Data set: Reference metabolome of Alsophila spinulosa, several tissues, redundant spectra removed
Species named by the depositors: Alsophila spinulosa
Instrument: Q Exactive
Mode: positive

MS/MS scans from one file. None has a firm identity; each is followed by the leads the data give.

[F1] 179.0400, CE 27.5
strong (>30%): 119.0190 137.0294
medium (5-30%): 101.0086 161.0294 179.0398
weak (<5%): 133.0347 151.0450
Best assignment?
Losses from the precursor: H2O to 161.0294, C2H2O to 137.0294, C2H4O2 to 119.0190.

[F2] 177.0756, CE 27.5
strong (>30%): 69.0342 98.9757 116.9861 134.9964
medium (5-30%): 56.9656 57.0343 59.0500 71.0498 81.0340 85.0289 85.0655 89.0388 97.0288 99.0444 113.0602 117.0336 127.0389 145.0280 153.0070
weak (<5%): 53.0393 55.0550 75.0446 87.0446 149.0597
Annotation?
Ion formula C7H13O5+; adduct and structure open. Some main peaks are unassigned, so the spectrum may be mixed.

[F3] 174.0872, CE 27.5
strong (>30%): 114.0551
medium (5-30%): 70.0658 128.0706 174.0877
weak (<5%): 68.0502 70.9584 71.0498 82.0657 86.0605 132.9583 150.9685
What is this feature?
Tentatively 2-oxoarginine, N=C(N)NCCCC(=O)C(=O)O (C6H11N3O3, [M+H]+). Class: Carboxylic acids and derivatives.
Chance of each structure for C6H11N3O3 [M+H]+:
  2-oxoarginine, N=C(N)NCCCC(=O)C(=O)O 0.68
  not listed 0.32
Peak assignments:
  68.0502 = C4H6N+
  70.0658 = C4H8N+
  114.0551 = C5H8NO2+ loss of CH4N2O
  174.0877 = C6H12N3O3+ (precursor)

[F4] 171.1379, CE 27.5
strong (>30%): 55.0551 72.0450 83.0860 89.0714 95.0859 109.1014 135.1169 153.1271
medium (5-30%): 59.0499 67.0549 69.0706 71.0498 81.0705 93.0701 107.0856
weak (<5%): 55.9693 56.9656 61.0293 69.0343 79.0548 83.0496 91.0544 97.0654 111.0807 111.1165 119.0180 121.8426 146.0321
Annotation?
Likely formula C10H18O2 ([M+H]+, ion C10H19O2+).
Peak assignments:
  55.0551 = C4H7+
  59.0499 = C3H7O+
  67.0549 = C5H7+
  69.0706 = C5H9+
  71.0498 = C4H7O+
  81.0705 = C6H9+ loss of C4H10O2
  83.0860 = C6H11+ loss of C4H8O2
  93.0701 = C7H9+ loss of C3H10O2
  95.0859 = C7H11+ loss of C3H8O2
  107.0856 = C8H11+ loss of C2H8O2
  109.1014 = C8H13+ loss of C2H6O2
  111.0807 = C7H11O+ loss of C3H8O
  135.1169 = C10H15+ loss of 2 H2O
  153.1271 = C10H17O+ loss of H2O

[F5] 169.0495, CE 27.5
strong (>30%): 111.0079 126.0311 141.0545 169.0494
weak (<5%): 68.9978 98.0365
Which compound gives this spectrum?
Tentatively 2,6-Dimethoxyquinone, COC1=CC(=O)C=C(OC)C1=O (C8H8O4, [M+H]+).
Chance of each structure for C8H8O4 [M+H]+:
  2,6-Dimethoxyquinone, COC1=CC(=O)C=C(OC)C1=O 0.58
  2,5-Dimethoxy-1,4-benzoquinone, COC1=CC(=O)C(OC)=CC1=O 0.14
  4,5-dimethoxycyclohexa-3,5-diene-1,2-dione, COC1=CC(=O)C(=O)C=C1OC 0.05
  3,5-dimethoxycyclohexa-3,5-diene-1,2-dione, COC1=CC(=O)C(=O)C(OC)=C1 0.04
  not listed 0.19
Peak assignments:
  68.9978 = C3HO2+
  111.0079 = C5H3O3+ loss of C3H6O
  126.0311 = C6H6O3+•
  141.0545 = C7H9O3+ loss of CO
  169.0494 = C8H9O4+ (precursor)

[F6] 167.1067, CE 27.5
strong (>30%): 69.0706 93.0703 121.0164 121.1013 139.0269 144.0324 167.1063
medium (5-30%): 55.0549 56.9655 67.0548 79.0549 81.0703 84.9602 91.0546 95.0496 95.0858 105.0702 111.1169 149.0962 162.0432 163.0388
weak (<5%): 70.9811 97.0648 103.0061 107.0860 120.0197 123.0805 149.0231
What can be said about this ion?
Likely formula C10H14O2 ([M+H]+, ion C10H15O2+).
Chance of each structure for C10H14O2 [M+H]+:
  Nepetalactone, CC1=COC(=O)C2C(C)CCC12 0.07
  3-propan-2-ylidene-5-prop-1-en-2-yloxolan-2-one, C=C(C)C1CC(=C(C)C)C(=O)O1 0.07
  Mintlactone, CC1=C2CCC(C)CC2OC1=O 0.04
  2,4-dimethyl-3-(2-methylprop-1-enyl)-2H-furan-5-one, CC(C)=CC1=C(C)C(=O)OC1C 0.04
  not listed 0.78
Peak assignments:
  55.0549 = C4H7+
  67.0548 = C5H7+
  69.0706 = C5H9+ loss of C5H6O2
  79.0549 = C6H7+ loss of C4H8O2
  81.0703 = C6H9+ loss of C4H6O2
  91.0546 = C7H7+ loss of C3H8O2
  93.0703 = C7H9+ loss of C3H6O2
  95.0496 = C6H7O+ loss of C4H8O
  95.0858 = C7H11+ loss of C3H4O2
  105.0702 = C8H9+ loss of C2H6O2
  107.0860 = C8H11+ loss of C2H4O2
  111.1169 = C8H15+ loss of C2O2
  121.1013 = C9H13+ loss of CH2O2
  123.0805 = C8H11O+ loss of C2H4O
  149.0962 = C10H13O+ loss of H2O
  167.1063 = C10H15O2+ (precursor)

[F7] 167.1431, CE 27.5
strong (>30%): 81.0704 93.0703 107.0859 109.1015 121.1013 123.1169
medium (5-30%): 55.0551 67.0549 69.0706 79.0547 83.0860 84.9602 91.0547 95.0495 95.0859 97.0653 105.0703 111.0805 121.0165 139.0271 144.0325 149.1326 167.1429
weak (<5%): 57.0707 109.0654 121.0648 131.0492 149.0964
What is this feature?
Likely formula C11H18O ([M+H]+, ion C11H19O+).
Chance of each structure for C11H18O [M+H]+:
  2,6,6-Trimethyl-1-cyclohexene-1-acetaldehyde, CC1=C(CC=O)C(C)(C)CCC1 0.39
  3-(2,2,3-trimethylcyclopent-3-en-1-yl)propanal, CC1=CCC(CCC=O)C1(C)C 0.06
  1-[(1R,2S)-1,2,4-trimethylcyclohex-3-en-1-yl]ethanone, CC(=O)C1(C)CCC(C)=CC1C 0.05
  2-(3,5,5-trimethylcyclohex-2-en-1-yl)acetaldehyde, CC1=CC(CC=O)CC(C)(C)C1 0.04
  CC(C)=CC1C(CC=O)C1(C)C 0.04
  not listed 0.42
Peak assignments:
  55.0551 = C4H7+
  67.0549 = C5H7+
  69.0706 = C5H9+ loss of C6H10O
  79.0547 = C6H7+ loss of C5H12O
  81.0704 = C6H9+ loss of C5H10O
  83.0860 = C6H11+ loss of C5H8O
  91.0547 = C7H7+ loss of C4H12O
  93.0703 = C7H9+ loss of C4H10O
  95.0495 = C6H7O+ loss of C5H12
  95.0859 = C7H11+ loss of C4H8O
  97.0653 = C6H9O+ loss of C5H10
  105.0703 = C8H9+ loss of C3H10O
  107.0859 = C8H11+ loss of C3H8O
  109.1015 = C8H13+ loss of C3H6O
  111.0805 = C7H11O+ loss of C4H8
  121.1013 = C9H13+ loss of C2H6O
  123.1169 = C9H15+ loss of C2H4O
  149.1326 = C11H17+ loss of H2O
  167.1429 = C11H19O+ (precursor)

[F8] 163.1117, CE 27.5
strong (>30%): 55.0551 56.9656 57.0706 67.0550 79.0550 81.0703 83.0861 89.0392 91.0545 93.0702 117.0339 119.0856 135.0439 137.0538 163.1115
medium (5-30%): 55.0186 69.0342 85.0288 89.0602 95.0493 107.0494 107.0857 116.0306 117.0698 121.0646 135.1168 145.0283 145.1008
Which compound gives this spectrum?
Ion formula C11H15O+; adduct and structure open.
Peak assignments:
  55.0186 = C3H3O+
  55.0551 = C4H7+
  57.0706 = C4H9+
  67.0550 = C5H7+ loss of C6H8O
  69.0342 = C4H5O+ loss of C7H10
  79.0550 = C6H7+ loss of C5H8O
  81.0703 = C6H9+ loss of C5H6O
  83.0861 = C6H11+ loss of C5H4O
  89.0392 = C7H5+ loss of C4H10O
  91.0545 = C7H7+ loss of C4H8O
  93.0702 = C7H9+ loss of C4H6O
  95.0493 = C6H7O+ loss of C5H8
  107.0494 = C7H7O+ loss of C4H8
  107.0857 = C8H11+ loss of C3H4O
  117.0698 = C9H9+ loss of C2H6O
  119.0856 = C9H11+ loss of C2H4O
  121.0646 = C8H9O+ loss of C3H6
  135.1168 = C10H15+ loss of CO
  145.1008 = C11H13+ loss of H2O
  163.1115 = C11H15O+ (precursor)

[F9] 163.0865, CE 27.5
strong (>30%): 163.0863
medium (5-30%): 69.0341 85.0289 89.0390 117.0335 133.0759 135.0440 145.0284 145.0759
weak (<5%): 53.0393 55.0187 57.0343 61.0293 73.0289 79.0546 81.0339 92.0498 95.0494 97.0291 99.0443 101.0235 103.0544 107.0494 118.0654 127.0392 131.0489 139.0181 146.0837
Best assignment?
Likely formula C9H10N2O ([M+H]+, ion C9H11N2O+).
Peak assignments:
  53.0393 = C4H5+
  57.0343 = C3H5O+
  69.0341 = C4H5O+ loss of C5H6N2
  79.0546 = C6H7+ loss of C3H4N2O
  81.0339 = C5H5O+ loss of C4H6N2
  89.0390 = C7H5+ loss of C2H6N2O
  103.0544 = C8H7+ loss of CH4N2O
  107.0494 = C7H7O+ loss of C2H4N2
  117.0335 = C8H5O+ loss of CH6N2
  118.0654 = C8H8N+ loss of CH3NO
  133.0759 = C8H9N2+ loss of CH2O
  145.0759 = C9H9N2+ loss of H2O
  163.0863 = C9H11N2O+ (precursor)

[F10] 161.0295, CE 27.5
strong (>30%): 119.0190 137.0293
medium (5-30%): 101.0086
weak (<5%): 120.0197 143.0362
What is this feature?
Reads as magnesium adduct ion (MgC4H9O5+).

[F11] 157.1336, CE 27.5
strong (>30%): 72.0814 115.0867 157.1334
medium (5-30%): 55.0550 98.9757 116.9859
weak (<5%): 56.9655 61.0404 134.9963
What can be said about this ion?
Likely formula C8H16N2O ([M+H]+, ion C8H17N2O+).
Peak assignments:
  55.0550 = C4H7+
  72.0814 = C4H10N+ loss of C4H7NO
  115.0867 = C5H11N2O+ loss of C3H6
  157.1334 = C8H17N2O+ (precursor)

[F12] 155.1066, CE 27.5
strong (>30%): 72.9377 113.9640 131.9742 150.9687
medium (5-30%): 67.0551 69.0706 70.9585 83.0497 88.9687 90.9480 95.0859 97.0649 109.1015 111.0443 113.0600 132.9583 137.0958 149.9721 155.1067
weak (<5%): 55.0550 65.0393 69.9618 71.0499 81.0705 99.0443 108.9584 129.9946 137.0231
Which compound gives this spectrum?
Likely formula C9H14O2 ([M+H]+, ion C9H15O2+). Some main peaks are unassigned, so the spectrum may be mixed.

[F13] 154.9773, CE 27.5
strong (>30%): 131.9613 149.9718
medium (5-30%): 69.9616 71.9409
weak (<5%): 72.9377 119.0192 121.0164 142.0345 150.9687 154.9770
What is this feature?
Likely inorganic or metal-containing ion.

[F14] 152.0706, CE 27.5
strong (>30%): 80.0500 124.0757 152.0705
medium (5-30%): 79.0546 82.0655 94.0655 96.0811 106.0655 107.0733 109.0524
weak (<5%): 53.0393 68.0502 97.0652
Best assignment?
Tentatively 1-(2-hydroxyethyl)-5-(hydroxymethyl)pyrrole-2-carbaldehyde, O=Cc1ccc(CO)n1CCO (C8H11NO3, [M+H-H2O]+).
Chance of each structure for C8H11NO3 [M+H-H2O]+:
  1-(2-hydroxyethyl)-5-(hydroxymethyl)pyrrole-2-carbaldehyde, O=Cc1ccc(CO)n1CCO 0.58
  not listed 0.42
Peak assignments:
  53.0393 = C4H5+ loss of C4H5NO2
  79.0546 = C6H7+ loss of C2H3NO2
  80.0500 = C5H6N+ loss of C3H4O2
  82.0655 = C5H8N+ loss of C3H2O2
  94.0655 = C6H8N+ loss of C2H2O2
  96.0811 = C6H10N+ loss of C2O2
  106.0655 = C7H8N+ loss of CH2O2
  107.0733 = C7H9N+•
  124.0757 = C7H10NO+ loss of CO
  152.0705 = C8H10NO2+ (precursor)

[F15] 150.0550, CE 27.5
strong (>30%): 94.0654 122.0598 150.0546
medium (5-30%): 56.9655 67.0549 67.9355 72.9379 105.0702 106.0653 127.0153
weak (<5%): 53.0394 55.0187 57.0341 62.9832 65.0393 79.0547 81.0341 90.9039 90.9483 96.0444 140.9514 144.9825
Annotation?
[M+H-H2O]+ of C8H9NO3, probably Pyridoxal, Cc1ncc(CO)c(C=O)c1O. Class: Pyridines and derivatives.
Chance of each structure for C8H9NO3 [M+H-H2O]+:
  Pyridoxal, Cc1ncc(CO)c(C=O)c1O 0.73
  not listed 0.27
Peak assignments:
  53.0394 = C4H5+ loss of C4H3NO2
  55.0187 = C3H3O+ loss of C5H5NO
  65.0393 = C5H5+ loss of C3H3NO2
  67.0549 = C5H7+ loss of C3HNO2
  79.0547 = C6H7+ loss of C2HNO2
  94.0654 = C6H8N+ loss of C2O2
  96.0444 = C5H6NO+ loss of C3H2O
  106.0653 = C7H8N+ loss of CO2
  122.0598 = C7H8NO+ loss of CO
  150.0546 = C8H8NO2+ (precursor)

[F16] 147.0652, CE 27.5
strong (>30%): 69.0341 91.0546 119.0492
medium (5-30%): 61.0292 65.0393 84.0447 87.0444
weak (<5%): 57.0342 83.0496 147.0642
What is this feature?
Ion formula C6H11O4+; adduct and structure open. Some main peaks are unassigned, so the spectrum may be mixed.

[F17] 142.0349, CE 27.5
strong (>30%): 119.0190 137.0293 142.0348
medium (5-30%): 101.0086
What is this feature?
Reads as magnesium adduct ion (MgC4H8NO3+).

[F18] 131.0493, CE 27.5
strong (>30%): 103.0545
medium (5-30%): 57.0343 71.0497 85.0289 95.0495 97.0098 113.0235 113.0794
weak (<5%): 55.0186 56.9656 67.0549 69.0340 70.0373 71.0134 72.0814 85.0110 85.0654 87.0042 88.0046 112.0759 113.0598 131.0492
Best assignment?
Likely formula C9H6O ([M+H]+, ion C9H7O+).
Peak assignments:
  103.0545 = C8H7+ loss of CO
  131.0492 = C9H7O+ (precursor)

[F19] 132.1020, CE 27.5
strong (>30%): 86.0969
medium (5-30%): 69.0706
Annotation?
Tentatively Isoleucine, CCC(C)C(N)C(=O)O or a related isomer (C6H13NO2, [M+H]+).
Chance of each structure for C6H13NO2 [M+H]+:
  Isoleucine, CCC(C)C(N)C(=O)O 0.53
  Leucine, CC(C)CC(N)C(=O)O 0.09
  Norleucine, CCCCC(N)C(=O)O 0.03
  not listed 0.35
Peak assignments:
  69.0706 = C5H9+ loss of CH5NO2
  86.0969 = C5H12N+ loss of CH2O2
